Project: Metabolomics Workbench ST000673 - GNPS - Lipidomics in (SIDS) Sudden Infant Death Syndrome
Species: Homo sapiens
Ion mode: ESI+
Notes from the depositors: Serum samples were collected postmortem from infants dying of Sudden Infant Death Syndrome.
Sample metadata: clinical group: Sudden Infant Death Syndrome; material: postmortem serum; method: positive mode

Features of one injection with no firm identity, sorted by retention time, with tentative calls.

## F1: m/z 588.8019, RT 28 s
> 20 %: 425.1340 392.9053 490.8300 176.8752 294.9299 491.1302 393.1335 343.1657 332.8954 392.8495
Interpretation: Likely inorganic or metal-containing ion. Estimated probability 0.65.

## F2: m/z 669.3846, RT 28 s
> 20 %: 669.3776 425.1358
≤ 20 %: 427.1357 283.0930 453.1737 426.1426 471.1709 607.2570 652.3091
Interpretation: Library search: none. Formula: undetermined.

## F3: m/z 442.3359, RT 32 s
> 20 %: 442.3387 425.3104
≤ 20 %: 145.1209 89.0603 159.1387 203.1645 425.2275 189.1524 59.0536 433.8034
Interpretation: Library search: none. Formula: undetermined. Losses from the precursor: NH3 to 425.3104. Small ions: 159.1387 C9H19O2+, 89.0603 C4H9O2+.

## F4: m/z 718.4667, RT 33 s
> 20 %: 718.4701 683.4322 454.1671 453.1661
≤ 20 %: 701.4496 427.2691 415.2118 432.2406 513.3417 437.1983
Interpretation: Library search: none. Formula: undetermined. Losses from the precursor: H2O + NH3 to 683.4322.

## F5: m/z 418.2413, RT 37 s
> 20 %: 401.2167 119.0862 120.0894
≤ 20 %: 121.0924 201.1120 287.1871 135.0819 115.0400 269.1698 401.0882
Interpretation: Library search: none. Formula: undetermined. Losses from the precursor: NH3 to 401.2167. Small ions: 119.0862 C9H11+.

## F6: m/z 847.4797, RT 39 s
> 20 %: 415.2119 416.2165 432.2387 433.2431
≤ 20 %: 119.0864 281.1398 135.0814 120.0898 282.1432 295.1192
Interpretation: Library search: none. Formula: undetermined. Small ions: 135.0814 C9H11O+, 119.0864 C9H11+.

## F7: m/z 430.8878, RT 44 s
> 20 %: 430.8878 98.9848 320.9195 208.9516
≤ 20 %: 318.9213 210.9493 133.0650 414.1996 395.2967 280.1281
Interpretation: Likely inorganic or metal-containing ion. Estimated probability 0.80.

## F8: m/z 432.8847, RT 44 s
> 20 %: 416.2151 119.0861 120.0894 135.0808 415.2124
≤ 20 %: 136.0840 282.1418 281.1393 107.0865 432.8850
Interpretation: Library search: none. Formula: undetermined. Small ions: 135.0808 C9H11O+, 119.0861 C9H11+, 107.0865 C8H11+.
